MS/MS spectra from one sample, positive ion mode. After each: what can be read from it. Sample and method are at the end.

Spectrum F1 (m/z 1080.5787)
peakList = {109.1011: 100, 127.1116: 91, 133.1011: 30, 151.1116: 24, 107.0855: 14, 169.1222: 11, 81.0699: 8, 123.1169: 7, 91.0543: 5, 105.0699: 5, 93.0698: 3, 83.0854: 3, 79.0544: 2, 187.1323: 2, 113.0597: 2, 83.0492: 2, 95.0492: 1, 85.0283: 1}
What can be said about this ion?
Tentatively CCCCCC(O)CC(CC(=O)OC(CCCCC)CC(CC(=O)OC(CCCCC)CC(CC(=O)O)OC1OC(CO)C(O)C(O)C1O)OC1OC(CO)C(O)C(O)C1O)OC1OC(CO)C(O)C(O)C1O or a related isomer (C48H86O25, [M+NH4]+). Likely class: Fatty Acyls. RT 5.5 min.
Ranked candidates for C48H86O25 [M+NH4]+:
CCCCCC(O)CC(CC(=O)OC(CCCCC)CC(CC(=O)OC(CCCCC)CC(CC(=O)O)OC1OC(CO)C(O)C(O)C1O)OC1OC(CO)C(O)C(O)C1O)OC1OC(CO)C(O)C(O)C1O, p=39%
CCCCCC(CC(CC(=O)O)OC1OC(CO)C(O)C(O)C1O)OC(=O)CC(CC(CCCCC)OC(=O)CC(O)CC(CCCCC)OC1OC(CO)C(O)C(O)C1O)OC1OC(CO)C(O)C(O)C1O, p=31%
not listed, p=30%

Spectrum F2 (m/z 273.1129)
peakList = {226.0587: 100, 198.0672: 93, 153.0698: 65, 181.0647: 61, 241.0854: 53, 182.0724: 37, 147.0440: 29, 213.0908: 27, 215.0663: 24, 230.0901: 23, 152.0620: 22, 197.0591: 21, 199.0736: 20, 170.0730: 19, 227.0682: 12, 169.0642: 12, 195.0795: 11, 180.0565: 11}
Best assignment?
C16H17O4+; most likely C16H16O4 as [M+H]+. No structure assigned. Likely class: Phenanthrenes and derivatives. RT 4.3 min.

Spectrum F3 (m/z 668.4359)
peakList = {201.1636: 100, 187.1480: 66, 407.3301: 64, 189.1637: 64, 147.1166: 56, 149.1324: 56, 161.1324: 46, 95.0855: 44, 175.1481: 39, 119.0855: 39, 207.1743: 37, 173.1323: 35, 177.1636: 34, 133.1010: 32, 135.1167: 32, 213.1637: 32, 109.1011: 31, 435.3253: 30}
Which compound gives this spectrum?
C36H62NO10+; most likely C36H58O10 as [M+NH4]+. No structure assigned. Likely class: Prenol lipids. RT 5.1 min.
Ranked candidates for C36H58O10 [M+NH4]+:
Pedunculoside, CC1CCC2(C(=O)OC3OC(CO)C(O)C(O)C3O)CCC3(C)C(=CCC4C5(C)CCC(O)C(C)(CO)C5CCC43C)C2C1(C)O, p=12%
CC1(C)CCC2(C(=O)OC3OC(CO)C(O)C(O)C3O)CCC3(C)C(=CCC4C5(C)CC(O)C(O)C(C)(C)C5CCC43C)C2C1O, p=7%
CC1(C)CCC2(C(=O)O)CCC3(C)C(=CCC4C5(C)CC(O)C(OC6OC(CO)C(O)C(O)C6O)C(C)(CO)C5CCC43C)C2C1, p=6%
not listed, p=75%

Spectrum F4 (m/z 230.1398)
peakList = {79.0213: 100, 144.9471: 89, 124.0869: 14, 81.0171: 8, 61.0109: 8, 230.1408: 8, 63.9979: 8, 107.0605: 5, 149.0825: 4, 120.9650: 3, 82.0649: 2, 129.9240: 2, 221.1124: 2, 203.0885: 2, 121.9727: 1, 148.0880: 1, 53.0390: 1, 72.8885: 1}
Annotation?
Best ion formula, uncertain: C12H16N5+. The call may need more than this one scan. Much of the strong signal is not assigned to this ion. RT 8.6 min.

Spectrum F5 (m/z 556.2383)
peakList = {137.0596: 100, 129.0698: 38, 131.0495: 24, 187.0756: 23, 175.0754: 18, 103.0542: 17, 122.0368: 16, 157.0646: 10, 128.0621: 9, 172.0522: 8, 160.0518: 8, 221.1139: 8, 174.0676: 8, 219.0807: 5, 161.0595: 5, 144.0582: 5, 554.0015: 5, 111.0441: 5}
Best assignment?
Tentatively COc1cc(C2OCC(C(O)c3ccc(OC4OC(CO)C(O)C(O)C4O)c(OC)c3)C2CO)ccc1O or a related isomer (C26H34O12, [M+NH4]+). RT 1.1 min.
Ranked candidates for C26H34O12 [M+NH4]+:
Tanegoside (Not validated), COc1cc(C2OCC(C(OC3OC(CO)C(O)C(O)C3O)c3ccc(O)c(OC)c3)C2CO)ccc1O, p=19%
COc1cc(C(O)C2COC(c3ccc(OC4OC(CO)C(O)C(O)C4O)c(OC)c3)C2CO)ccc1O, p=9%
COc1cc(C2OCC(C(O)c3ccc(OC4OC(CO)C(O)C(O)C4O)c(OC)c3)C2CO)ccc1O, p=4%
not listed, p=68%

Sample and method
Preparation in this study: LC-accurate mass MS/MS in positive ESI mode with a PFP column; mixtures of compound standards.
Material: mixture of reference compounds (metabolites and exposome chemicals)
Run type: standard
Method: positive ESI, PFP column
Dataset: 2022 CASMI Contest - Raw Data
Accession: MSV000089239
